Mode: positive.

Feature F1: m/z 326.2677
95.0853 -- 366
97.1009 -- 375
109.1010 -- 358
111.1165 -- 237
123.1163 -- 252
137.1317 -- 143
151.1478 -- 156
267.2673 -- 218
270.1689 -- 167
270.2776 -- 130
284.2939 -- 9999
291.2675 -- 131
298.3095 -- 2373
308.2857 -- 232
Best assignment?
Best ion formula, uncertain: C19H36NO3+. This scan alone may not settle the call. Some main peaks are unassigned, so the spectrum may be mixed. Elutes at 18.1 min.

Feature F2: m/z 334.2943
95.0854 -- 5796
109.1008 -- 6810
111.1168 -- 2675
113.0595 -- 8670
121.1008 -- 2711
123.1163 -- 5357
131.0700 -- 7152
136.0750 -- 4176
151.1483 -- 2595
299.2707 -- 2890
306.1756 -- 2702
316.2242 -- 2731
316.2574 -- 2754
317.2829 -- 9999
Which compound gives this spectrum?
Best ion formula, uncertain: C18H40NO4+. This scan alone may not settle the call. (p = 0.81). Elutes at 18.1 min.
Fragment ions: m/z 151.1483 C11H19+; m/z 131.0700 C6H11O3+; m/z 123.1163 C9H15+; m/z 121.1008 C9H13+; m/z 113.0595 C6H9O2+; m/z 111.1168 C8H15+; m/z 109.1008 C8H13+; m/z 95.0854 C7H11+

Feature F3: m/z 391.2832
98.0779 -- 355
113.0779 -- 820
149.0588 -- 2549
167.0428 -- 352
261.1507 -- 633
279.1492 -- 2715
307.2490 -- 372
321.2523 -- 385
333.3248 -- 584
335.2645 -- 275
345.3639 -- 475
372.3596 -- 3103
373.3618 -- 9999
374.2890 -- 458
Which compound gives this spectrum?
Best ion formula, uncertain: C24H39O4+. Some main peaks are unassigned, so the spectrum may be mixed. Elutes at 18.2 min.

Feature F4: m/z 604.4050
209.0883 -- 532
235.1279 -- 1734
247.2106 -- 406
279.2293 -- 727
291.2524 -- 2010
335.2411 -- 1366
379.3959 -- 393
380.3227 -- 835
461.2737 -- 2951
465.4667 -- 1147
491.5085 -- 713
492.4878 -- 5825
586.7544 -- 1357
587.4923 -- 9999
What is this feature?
Best ion formula, uncertain: C31H58NO10+. This scan alone may not settle the call. Some main peaks are unassigned, so the spectrum may be mixed. Elutes at 18.2 min.

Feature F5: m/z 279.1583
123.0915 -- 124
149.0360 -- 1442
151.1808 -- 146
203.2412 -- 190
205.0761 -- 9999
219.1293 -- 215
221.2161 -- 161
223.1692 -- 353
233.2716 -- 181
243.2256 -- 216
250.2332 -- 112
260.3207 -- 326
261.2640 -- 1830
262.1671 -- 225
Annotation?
Composition C16H23O4+; not identified further. This scan alone may not settle the call. Some main peaks are unassigned, so the spectrum may be mixed. Elutes at 18.3 min.

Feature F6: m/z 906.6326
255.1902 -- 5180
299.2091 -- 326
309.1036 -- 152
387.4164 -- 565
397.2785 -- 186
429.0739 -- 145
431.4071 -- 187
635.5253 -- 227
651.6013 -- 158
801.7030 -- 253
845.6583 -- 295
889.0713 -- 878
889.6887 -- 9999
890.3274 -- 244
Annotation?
Best ion formula, uncertain: C44H92NO17+. This scan alone may not settle the call. Some main peaks are unassigned, so the spectrum may be mixed. Elutes at 18.3 min.

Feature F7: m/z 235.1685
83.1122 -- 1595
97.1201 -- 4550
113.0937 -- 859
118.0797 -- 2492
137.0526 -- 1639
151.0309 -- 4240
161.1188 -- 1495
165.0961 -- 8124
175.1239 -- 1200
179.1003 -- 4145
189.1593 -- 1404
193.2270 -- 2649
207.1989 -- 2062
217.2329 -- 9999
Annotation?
Composition C15H23O2+; not identified further. This scan alone may not settle the call. Some main peaks are unassigned, so the spectrum may be mixed. Elutes at 18.3 min.

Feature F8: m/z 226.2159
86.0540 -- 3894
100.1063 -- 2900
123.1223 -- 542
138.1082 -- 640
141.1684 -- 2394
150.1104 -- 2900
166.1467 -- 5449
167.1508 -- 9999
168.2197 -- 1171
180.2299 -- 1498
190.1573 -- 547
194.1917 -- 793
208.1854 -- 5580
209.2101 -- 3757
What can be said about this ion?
Best ion formula, uncertain: C14H28NO+. This scan alone may not settle the call. Some main peaks are unassigned, so the spectrum may be mixed. Elutes at 18.4 min.

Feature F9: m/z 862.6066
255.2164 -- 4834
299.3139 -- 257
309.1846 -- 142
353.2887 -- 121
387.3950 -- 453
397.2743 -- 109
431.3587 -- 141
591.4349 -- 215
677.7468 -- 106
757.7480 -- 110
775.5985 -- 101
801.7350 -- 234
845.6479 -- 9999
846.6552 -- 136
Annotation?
Best ion formula, uncertain: C42H88NO16+. This scan alone may not settle the call. Some main peaks are unassigned, so the spectrum may be mixed. Elutes at 18.4 min.

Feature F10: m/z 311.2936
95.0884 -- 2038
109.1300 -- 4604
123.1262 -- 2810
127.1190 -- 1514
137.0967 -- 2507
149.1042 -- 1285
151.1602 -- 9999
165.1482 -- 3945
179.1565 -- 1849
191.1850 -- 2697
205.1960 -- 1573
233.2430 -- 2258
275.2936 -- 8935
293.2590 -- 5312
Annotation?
Best ion formula, uncertain: C20H39O2+. Some main peaks are unassigned, so the spectrum may be mixed. Elutes at 18.5 min.

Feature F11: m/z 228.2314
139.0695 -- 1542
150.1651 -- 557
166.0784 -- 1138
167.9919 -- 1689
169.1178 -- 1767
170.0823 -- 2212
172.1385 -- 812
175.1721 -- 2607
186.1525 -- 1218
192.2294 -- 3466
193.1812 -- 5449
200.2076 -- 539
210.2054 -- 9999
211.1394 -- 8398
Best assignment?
Best ion formula, uncertain: C14H30NO+. Some main peaks are unassigned, so the spectrum may be mixed. Elutes at 18.5 min.

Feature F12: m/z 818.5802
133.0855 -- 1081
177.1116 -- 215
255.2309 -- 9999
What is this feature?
Tentatively CCCCCCCCCCCCCC(=O)OCCOCCOCCOCCOCCOCCOCCOCCOCCOCCOCCOCCOCCO or a related isomer (C40H80O15, [M+NH4]+). (p = 0.52). Elutes at 18.5 min.
Chance of each structure for C40H80O15 [M+NH4]+: CCCCCCCCCCCCCC(=O)OCCOCCOCCOCCOCCOCCOCCOCCOCCOCCOCCOCCOCCO: 0.48; not listed: 0.52
Fragment ions: m/z 255.2309 C16H31O2+; m/z 133.0855 C6H13O3+

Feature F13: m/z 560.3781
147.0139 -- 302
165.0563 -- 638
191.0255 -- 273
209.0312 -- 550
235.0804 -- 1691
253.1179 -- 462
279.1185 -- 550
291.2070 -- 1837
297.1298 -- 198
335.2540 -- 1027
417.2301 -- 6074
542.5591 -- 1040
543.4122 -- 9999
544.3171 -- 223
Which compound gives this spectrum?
Best ion formula, uncertain: C29H54NO9+. This scan alone may not settle the call. Some main peaks are unassigned, so the spectrum may be mixed. Elutes at 18.6 min.

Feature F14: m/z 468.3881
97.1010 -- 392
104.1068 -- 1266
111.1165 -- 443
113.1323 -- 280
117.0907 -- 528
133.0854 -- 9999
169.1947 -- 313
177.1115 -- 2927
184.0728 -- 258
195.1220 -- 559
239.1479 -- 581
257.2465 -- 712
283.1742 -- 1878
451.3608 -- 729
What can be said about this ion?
Tentatively Hexaethylene glycol monododecyl ether, CCCCCCCCCCCCOCCOCCOCCOCCOCCOCCO or a related isomer (C24H50O7, [M+NH4]+). Class: Organooxygen compounds. (p = 0.52). Elutes at 18.7 min.
Chance of each structure for C24H50O7 [M+NH4]+: Hexaethylene glycol monododecyl ether, CCCCCCCCCCCCOCCOCCOCCOCCOCCOCCO: 0.43; not listed: 0.57
Fragment ions: m/z 451.3608 C24H51O7+ loss of NH3; m/z 283.1742 C12H27O7+; m/z 257.2465 C16H33O2+; m/z 239.1479 C10H23O6+; m/z 195.1220 C8H19O5+; m/z 117.0907 C6H13O2+; m/z 111.1165 C8H15+

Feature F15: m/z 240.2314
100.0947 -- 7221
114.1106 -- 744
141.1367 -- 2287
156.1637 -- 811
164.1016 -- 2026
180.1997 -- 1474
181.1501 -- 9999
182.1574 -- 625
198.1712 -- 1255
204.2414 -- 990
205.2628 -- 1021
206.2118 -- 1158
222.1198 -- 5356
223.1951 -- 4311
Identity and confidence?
Best ion formula, uncertain: C15H30NO+. Some main peaks are unassigned, so the spectrum may be mixed. Elutes at 18.7 min.

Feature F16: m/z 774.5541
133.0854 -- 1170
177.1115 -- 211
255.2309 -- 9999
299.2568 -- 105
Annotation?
Tentatively CCCCCCCCCCCCCC(=O)OCCOCCOCCOCCOCCOCCOCCOCCOCCOCCOCCOCCO or a related isomer (C38H76O14, [M+NH4]+). (p = 0.51). Elutes at 18.8 min.
Chance of each structure for C38H76O14 [M+NH4]+: CCCCCCCCCCCCCC(=O)OCCOCCOCCOCCOCCOCCOCCOCCOCCOCCOCCOCCO: 0.32; not listed: 0.68
Fragment ions: m/z 255.2309 C16H31O2+; m/z 133.0854 C6H13O3+

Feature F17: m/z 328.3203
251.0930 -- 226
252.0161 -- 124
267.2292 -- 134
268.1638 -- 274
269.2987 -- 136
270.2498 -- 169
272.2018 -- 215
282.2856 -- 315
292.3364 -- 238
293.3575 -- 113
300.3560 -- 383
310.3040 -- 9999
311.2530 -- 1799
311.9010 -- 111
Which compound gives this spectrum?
Best ion formula, uncertain: C20H42NO2+. Some main peaks are unassigned, so the spectrum may be mixed. Elutes at 18.9 min.

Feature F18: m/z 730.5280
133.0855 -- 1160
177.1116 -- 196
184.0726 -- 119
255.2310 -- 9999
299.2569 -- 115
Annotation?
Tentatively CCCCCCCCCCCCCC(=O)OCCOCCOCCOCCOCCOCCOCCOCCOCCOCCOCCO or a related isomer (C36H72O13, [M+NH4]+). Class: Fatty Acyls. (p = 0.52). Elutes at 19.0 min.
Chance of each structure for C36H72O13 [M+NH4]+: CCCCCCCCCCCCCC(=O)OCCOCCOCCOCCOCCOCCOCCOCCOCCOCCOCCO: 0.44; not listed: 0.56
Fragment ions: m/z 255.2310 C16H31O2+; m/z 133.0855 C6H13O3+

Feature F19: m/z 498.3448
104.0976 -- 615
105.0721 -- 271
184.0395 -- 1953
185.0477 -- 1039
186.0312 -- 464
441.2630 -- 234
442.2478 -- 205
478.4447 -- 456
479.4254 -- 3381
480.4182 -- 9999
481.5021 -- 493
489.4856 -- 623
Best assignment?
Composition C24H51NO7P+; not identified further. The selected precursor is its M+2 isotope peak. Elutes at 19.0 min.

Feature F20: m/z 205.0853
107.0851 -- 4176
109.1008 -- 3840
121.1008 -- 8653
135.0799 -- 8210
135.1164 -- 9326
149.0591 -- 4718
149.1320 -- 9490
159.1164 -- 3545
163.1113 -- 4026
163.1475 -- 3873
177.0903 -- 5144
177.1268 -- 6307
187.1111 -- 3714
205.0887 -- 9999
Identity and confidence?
Composition C12H13O3+; not identified further. Elutes at 19.0 min.

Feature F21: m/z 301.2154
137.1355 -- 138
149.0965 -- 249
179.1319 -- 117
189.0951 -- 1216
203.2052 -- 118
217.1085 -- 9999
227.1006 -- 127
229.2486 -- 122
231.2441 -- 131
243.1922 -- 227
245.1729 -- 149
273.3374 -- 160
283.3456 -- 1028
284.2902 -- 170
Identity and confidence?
Composition C20H29O2+; not identified further. This scan alone may not settle the call. Some main peaks are unassigned, so the spectrum may be mixed. Elutes at 19.1 min.

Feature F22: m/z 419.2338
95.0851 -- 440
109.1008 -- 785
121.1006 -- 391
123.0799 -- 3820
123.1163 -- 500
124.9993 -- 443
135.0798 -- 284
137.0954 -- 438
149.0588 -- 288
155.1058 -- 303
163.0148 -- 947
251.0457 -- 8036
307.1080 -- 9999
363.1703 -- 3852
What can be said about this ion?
Candidate ion formulas, none certain: C24H36O4P+ 0.69. If right, neutral C24H35O4P, [M+H]+. If C24H36O4P+: main product ions: 363.1703 C20H28O4P+, 307.1080 C16H20O4P+, 251.0457 C12H12O4P+, 163.0148 C5H8O4P+, 137.0954 C9H13O+, 124.9993 C2H6O4P+, 123.1163 C9H15+, 123.0799 C8H11O+, 109.1008 C8H13+, 95.0851 C7H11+. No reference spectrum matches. Elutes at 19.3 min.

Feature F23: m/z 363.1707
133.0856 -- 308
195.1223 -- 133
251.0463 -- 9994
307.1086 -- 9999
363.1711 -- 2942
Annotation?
C20H28O4P+; most likely C20H27O4P as [M+H]+. No structure assigned. Class: Organic phosphoric acids and derivatives. (p = 0.72). Elutes at 19.4 min.
Chance of each structure for C20H27O4P [M+H]+: bis(4-tert-butylphenyl) hydrogen phosphate, CC(C)(C)c1ccc(OP(=O)(O)Oc2ccc(C(C)(C)C)cc2)cc1: 0.28; bis(2-tert-butylphenyl) hydrogen phosphate, CC(C)(C)c1ccccc1OP(=O)(O)Oc1ccccc1C(C)(C)C: 0.08; not listed: 0.64
Fragment ions: m/z 363.1711 precursor; m/z 307.1086 C16H20O4P+ loss of C4H8; m/z 251.0463 C12H12O4P+

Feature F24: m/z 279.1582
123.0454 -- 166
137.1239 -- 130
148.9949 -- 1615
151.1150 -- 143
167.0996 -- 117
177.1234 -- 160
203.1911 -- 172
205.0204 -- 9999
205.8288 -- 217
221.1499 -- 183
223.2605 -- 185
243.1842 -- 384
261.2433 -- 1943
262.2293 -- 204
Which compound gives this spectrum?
Composition C16H23O4+; not identified further. This scan alone may not settle the call. Some main peaks are unassigned, so the spectrum may be mixed. Elutes at 19.4 min.

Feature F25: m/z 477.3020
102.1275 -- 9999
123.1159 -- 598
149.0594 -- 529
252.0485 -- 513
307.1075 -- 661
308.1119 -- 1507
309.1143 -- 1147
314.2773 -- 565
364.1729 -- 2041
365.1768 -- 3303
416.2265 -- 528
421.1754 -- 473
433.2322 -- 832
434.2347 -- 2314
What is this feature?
Low-mass fragments fit 123.1159 C9H15+, 102.1275 C6H16N+. No formula scored well. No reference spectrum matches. Elutes at 19.4 min.

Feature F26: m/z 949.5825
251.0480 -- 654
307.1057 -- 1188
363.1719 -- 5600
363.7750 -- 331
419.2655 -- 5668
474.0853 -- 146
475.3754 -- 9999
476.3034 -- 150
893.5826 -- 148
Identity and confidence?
Best ion formula, uncertain: C56H87O8P2+. This scan alone may not settle the call. (p = 0.74). Elutes at 19.5 min.
Chance of each structure for C28H43O4P [2M+H]+: bis(2,4-ditert-butylphenyl) hydrogen phosphate, CC(C)(C)c1ccc(OP(=O)(O)Oc2ccc(C(C)(C)C)cc2C(C)(C)C)c(C(C)(C)C)c1: 0.29; bis(2,6-ditert-butylphenyl) hydrogen phosphate, CC(C)(C)c1cccc(C(C)(C)C)c1OP(=O)(O)Oc1c(C(C)(C)C)cccc1C(C)(C)C: 0.03; not listed: 0.68
Fragment ions: m/z 475.3754 C30H51O4+; m/z 419.2655 C18H45O6P2+; m/z 307.1057 C9H25O7P2+

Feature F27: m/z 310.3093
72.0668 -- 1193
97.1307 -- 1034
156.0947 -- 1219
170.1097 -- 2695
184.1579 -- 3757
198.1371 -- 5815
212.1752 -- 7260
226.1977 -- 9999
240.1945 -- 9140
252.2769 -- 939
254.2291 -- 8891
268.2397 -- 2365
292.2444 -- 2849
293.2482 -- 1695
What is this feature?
Best ion formula, uncertain: C20H40NO+. Some main peaks are unassigned, so the spectrum may be mixed. Elutes at 19.5 min.

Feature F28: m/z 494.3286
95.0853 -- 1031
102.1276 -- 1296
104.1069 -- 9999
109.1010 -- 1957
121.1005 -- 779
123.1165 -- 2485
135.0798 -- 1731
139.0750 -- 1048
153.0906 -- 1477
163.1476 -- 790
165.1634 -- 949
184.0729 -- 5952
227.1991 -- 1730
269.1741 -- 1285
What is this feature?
Candidate ion formulas, none certain: C28H48NO4S+ 0.82. If C28H48NO4S+: fragment formulas: 269.1741 C15H25O4+, 227.1991 C14H27O2+, 165.1634 C12H21+, 163.1476 C12H19+, 153.0906 C9H13O2+, 139.0750 C8H11O2+, 135.0798 C9H11O+, 123.1165 C9H15+, 121.1005 C9H13+, 109.1010 C8H13+, 104.1069 C5H14NO+, 102.1276 C6H16N+, 95.0853 C7H11+. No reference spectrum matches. Elutes at 19.6 min.

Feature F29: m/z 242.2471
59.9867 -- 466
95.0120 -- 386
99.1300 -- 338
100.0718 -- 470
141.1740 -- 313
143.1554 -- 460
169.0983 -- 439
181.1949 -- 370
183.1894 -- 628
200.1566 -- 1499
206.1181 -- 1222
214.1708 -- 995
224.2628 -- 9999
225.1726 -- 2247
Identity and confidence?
Best ion formula, uncertain: C15H32NO+. Some main peaks are unassigned, so the spectrum may be mixed. Elutes at 19.7 min.

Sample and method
Species: Homo sapiens
Mass spectrometer: LTQ Orbitrap Velos
Study design: Lipidomics of primary human lung fibroblasts infected with recombinant MERS coronavirus (icMERS-CoV) or mock-infected, sampled over a 0 to 48 h time course. The design aims to capture host lipid responses to infection.
Method: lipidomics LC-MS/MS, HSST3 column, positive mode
Time: 24 h
Treatment: mock infection (control)
Material: primary lung fibroblasts
Data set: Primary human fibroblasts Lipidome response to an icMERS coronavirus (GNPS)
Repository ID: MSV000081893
